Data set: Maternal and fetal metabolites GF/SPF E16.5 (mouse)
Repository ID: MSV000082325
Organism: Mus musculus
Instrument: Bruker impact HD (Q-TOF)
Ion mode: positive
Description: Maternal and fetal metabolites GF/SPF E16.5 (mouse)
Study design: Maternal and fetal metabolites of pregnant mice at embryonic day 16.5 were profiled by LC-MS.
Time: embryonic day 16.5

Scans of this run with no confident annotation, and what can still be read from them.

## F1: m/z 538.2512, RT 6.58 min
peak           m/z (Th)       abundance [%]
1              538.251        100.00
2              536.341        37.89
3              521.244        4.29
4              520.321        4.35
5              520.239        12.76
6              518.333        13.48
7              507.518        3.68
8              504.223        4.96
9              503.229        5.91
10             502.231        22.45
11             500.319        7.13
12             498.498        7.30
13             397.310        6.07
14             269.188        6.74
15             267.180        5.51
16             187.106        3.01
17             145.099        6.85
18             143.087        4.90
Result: Mass differences fit H2O to 520.239, 2 H2O to 502.231.

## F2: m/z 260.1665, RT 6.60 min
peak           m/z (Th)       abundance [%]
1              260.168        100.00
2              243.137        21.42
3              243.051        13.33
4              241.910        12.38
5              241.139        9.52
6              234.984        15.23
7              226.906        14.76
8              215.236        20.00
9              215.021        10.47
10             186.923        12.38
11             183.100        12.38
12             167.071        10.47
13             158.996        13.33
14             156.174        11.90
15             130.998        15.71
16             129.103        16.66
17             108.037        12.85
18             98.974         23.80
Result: By mass alone: 156.174 C10H22N+.

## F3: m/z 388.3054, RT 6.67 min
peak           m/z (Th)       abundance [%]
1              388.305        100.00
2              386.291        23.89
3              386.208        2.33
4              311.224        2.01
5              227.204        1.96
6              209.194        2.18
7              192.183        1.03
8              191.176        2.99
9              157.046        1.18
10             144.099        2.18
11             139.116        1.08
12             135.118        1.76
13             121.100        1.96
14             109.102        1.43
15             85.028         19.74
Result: Ranked ion formulas (unconfirmed): C21H42NO5+ 0.45.

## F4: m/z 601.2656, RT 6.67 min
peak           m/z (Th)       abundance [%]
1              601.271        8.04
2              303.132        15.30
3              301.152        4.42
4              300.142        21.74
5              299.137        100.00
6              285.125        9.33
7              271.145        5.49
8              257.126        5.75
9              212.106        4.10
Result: C33H37N4O7+; most likely C33H36N4O7 as [M+H]+. No structure assigned. Class: Tetrapyrroles and derivatives. (p = 0.90).
Fragment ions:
- 303.132 C16H19N2O4+
- 301.152 C17H21N2O3+
- 299.137 C17H19N2O3+
- 285.125 C21H17O+
- 271.145 C21H19+
- 257.126 C15H17N2O2+
- 212.106 C14H14NO+

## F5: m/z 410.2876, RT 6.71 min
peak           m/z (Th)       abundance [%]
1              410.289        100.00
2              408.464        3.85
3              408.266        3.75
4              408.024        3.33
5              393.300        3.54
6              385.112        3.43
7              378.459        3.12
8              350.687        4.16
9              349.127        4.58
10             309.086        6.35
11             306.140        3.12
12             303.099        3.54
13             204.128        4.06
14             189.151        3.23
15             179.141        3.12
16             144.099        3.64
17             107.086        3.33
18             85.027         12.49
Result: Composition C21H41NNaO5+; not identified further. Another ion of the same compound would help confirm this.

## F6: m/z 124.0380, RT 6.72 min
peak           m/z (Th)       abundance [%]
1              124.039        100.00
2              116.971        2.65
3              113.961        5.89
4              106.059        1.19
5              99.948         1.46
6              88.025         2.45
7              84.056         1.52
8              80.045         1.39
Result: Ion formula probably C6H6NO2+.

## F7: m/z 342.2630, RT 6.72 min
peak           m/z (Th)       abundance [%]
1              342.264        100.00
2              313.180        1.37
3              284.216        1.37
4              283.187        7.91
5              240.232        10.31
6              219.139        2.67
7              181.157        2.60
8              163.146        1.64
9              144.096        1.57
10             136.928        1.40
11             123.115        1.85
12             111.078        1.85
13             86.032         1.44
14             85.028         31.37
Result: Composition C19H36NO4+; not identified further. A better scan would help confirm this. (p = 0.96).
Fragment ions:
- 342.264 C19H36NO4+ (precursor)
- 283.187 C16H27O4+
- 240.232 C15H30NO+
- 181.157 C12H21O+
- 163.146 C12H19+
- 123.115 C9H15+
- 85.028 C4H5O2+

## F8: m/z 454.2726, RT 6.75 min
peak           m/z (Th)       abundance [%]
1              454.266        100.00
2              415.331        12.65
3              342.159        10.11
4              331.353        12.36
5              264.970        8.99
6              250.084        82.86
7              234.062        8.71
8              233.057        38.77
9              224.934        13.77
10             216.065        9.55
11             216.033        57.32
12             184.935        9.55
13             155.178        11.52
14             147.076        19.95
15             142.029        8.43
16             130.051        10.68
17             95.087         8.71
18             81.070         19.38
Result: By mass alone: 155.178 C11H23+, 81.070 C6H9+.

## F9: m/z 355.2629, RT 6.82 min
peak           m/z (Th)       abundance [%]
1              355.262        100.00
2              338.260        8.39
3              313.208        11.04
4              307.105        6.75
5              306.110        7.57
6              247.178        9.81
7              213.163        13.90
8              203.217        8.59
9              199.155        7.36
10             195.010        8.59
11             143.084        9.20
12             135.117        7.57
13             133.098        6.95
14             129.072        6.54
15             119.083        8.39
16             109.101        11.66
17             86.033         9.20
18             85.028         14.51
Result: Ion formula probably C24H35O2+.

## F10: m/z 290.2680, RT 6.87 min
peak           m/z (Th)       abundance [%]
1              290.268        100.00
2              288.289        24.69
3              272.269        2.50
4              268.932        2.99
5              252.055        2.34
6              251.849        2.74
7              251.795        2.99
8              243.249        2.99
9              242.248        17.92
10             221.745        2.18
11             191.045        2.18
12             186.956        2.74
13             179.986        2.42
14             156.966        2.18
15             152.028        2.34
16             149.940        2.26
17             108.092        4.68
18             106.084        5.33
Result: By mass alone: 106.084 C4H12NO2+.

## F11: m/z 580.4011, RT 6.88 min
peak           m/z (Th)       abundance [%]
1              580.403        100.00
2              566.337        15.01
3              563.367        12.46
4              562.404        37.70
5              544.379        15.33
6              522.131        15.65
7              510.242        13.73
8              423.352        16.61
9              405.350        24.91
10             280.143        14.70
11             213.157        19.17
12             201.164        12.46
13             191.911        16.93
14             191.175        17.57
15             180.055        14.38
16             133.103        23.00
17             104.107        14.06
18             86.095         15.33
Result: Mass differences fit 2 H2O to 544.379. By mass alone: 104.107 C5H14NO+, 86.095 C5H12N+.

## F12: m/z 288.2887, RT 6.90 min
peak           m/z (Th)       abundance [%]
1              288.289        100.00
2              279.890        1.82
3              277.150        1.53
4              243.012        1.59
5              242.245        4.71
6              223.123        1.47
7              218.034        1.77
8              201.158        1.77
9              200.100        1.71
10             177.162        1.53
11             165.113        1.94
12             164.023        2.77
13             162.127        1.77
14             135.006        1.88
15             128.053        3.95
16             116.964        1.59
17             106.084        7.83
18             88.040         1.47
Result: Ion formula probably C17H38NO2+.

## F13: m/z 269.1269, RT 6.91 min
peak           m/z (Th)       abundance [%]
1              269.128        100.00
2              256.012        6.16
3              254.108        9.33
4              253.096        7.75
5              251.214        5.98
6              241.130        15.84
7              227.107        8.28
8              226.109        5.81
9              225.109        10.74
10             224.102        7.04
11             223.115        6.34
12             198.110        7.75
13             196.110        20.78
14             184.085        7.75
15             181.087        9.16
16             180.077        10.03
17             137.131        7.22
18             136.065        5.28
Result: Ion formula probably C16H17N2O2+.

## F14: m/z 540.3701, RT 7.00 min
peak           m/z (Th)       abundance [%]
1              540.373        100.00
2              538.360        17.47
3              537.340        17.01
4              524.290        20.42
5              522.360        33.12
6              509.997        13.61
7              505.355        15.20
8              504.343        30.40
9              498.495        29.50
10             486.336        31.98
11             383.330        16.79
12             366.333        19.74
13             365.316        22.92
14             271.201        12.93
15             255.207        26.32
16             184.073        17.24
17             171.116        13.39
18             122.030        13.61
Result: Mass differences fit H2O to 522.360, 3 H2O to 486.336. Ranked ion formulas (unconfirmed): C30H54NO5S+ 0.78. The first would be C30H53NO5S as [M+H]+. Under C30H54NO5S+: assigned ions: 522.360 C30H52NO4S+, 504.343 C30H50NO3S+, 486.336 C30H48NO2S+, 366.333 C23H44NO2+, 365.316 C27H41+, 255.207 C19H27+, 184.073 C12H10NO+, 171.116 C13H15+.

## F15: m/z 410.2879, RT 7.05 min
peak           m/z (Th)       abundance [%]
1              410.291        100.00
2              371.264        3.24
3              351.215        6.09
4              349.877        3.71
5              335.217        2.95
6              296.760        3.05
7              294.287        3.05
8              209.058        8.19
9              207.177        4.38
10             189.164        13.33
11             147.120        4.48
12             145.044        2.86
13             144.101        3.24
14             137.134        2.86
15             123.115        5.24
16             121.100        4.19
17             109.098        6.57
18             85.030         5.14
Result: Mass differences fit C3H9N to 351.215.

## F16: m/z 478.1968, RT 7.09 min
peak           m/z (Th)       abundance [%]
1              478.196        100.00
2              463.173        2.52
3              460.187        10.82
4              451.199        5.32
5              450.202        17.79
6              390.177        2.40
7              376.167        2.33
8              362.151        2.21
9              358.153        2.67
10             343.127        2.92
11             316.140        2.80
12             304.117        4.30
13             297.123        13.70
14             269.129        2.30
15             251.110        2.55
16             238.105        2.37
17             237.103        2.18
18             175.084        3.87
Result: Mass differences fit H2O to 460.187, CO to 450.202, C6H10O5 to 316.140. Ranked ion formulas (unconfirmed): C24H33NO7P+ 0.68; C26H28N3O6+ 0.26. The first would be C24H32NO7P as [M+H]+. Under C24H33NO7P+: peaks explained: 460.187 C24H31NO6P+, 450.202 C23H33NO6P+, 376.167 C20H27NO4P+, 362.151 C19H25NO4P+, 358.153 C20H25NO3P+, 343.127 C16H24O6P+, 238.105 C12H16NO4+.

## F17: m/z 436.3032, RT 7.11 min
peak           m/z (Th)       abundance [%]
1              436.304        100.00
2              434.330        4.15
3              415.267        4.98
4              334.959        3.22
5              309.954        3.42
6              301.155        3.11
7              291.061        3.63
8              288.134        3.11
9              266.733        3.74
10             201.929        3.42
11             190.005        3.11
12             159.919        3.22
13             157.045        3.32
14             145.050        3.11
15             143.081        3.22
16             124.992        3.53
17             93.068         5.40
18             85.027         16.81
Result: No confident match or formula.

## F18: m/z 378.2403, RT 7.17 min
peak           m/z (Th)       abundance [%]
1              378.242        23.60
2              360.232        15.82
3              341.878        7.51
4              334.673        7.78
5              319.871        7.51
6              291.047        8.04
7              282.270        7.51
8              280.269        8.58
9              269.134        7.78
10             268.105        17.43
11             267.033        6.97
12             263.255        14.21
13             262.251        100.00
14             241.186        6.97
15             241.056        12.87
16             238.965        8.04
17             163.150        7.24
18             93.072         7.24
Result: Ion formula probably C18H37NO5P+.

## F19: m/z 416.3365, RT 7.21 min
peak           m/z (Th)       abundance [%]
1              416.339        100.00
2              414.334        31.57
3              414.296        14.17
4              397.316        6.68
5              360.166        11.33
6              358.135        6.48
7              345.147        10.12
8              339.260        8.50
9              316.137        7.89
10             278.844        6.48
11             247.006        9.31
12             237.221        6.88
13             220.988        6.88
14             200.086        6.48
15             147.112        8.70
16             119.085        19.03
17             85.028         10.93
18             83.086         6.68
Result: By mass alone: 119.085 C9H11+, 85.028 C4H5O2+, 83.086 C6H11+.

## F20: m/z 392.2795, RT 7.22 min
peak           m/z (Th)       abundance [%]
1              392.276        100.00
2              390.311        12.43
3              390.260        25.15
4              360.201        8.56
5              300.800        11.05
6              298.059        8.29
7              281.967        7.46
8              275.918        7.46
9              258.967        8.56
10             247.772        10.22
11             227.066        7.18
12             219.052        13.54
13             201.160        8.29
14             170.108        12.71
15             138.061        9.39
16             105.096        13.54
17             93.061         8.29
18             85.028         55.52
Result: Unassigned.

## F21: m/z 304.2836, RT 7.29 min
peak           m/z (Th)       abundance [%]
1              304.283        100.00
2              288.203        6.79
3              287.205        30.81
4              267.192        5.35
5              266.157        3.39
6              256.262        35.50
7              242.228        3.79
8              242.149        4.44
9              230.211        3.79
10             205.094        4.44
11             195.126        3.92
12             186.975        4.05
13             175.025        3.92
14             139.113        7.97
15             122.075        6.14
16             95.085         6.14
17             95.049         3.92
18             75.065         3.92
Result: Ion formula probably C17H38NO3+.

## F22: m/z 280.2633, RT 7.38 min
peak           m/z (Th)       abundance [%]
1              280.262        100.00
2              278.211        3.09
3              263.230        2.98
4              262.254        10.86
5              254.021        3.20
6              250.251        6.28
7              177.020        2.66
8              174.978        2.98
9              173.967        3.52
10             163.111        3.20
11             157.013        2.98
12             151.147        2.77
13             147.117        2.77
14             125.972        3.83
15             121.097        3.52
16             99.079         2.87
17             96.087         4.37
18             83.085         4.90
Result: Ion formula probably C18H34NO+.

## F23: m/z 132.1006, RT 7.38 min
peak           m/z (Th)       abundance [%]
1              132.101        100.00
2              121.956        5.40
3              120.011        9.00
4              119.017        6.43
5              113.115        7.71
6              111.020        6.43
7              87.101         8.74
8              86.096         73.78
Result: [M+H]+ of C6H13NO2; a weak lead is Leucine, CC(C)CC(N)C(=O)O or something close to it. Class: Carboxylic acids and derivatives. A better scan would help confirm this. (p = 0.58).
Fragment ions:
- 132.101 C6H14NO2+ (precursor)
- 86.096 C5H12N+
Candidates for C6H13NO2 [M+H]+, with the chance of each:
- 58% Leucine, CC(C)CC(N)C(=O)O
- 5% Isoleucine, CCC(C)C(N)C(=O)O
- 37% not listed

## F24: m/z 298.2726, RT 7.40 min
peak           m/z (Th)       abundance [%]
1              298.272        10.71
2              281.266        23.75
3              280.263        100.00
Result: C18H36NO2+; most likely C18H35NO2 as [M+H]+. No structure assigned. A better scan would help confirm this. (p = 0.72).
Fragment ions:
- 298.272 C18H36NO2+ (precursor)
- 280.263 C18H34NO+

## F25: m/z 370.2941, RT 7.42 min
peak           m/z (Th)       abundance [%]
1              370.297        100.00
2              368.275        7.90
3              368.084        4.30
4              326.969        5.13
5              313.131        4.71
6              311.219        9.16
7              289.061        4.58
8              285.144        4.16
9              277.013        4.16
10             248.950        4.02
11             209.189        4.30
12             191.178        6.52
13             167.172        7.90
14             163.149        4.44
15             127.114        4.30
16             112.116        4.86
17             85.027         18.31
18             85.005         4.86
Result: Mass differences fit C3H9N to 311.219. By mass alone: 163.149 C12H19+. Ranked ion formulas (unconfirmed): C21H40NO4+ 0.37.
